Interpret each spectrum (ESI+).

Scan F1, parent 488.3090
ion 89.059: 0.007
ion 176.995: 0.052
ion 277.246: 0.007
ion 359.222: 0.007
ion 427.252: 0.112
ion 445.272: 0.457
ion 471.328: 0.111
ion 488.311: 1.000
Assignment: Best ion formula, uncertain: C23H48NNaO6P+. A better scan would help confirm this. Retention time: 173 s.

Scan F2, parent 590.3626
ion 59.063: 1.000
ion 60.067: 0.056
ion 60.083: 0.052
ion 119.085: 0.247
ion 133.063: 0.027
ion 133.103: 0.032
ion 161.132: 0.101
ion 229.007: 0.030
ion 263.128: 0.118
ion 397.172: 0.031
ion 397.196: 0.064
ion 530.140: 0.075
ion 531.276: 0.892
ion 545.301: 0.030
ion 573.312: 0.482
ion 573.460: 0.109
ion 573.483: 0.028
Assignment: By mass alone: 161.132 C12H17+, 119.085 C9H11+. Retention time: 184 s.

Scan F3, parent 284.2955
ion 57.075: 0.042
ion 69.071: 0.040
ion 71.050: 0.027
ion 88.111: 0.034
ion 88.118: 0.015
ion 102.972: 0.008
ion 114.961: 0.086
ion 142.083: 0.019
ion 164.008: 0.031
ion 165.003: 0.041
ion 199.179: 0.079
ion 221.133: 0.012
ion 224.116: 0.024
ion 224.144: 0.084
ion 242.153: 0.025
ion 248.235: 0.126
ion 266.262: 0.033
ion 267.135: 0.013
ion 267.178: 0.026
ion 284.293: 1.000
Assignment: Best ion formula, uncertain: C18H38NO+. A better scan would help confirm this. Retention time: 185 s.

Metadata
Organism listed for the study: Homo sapiens
Project: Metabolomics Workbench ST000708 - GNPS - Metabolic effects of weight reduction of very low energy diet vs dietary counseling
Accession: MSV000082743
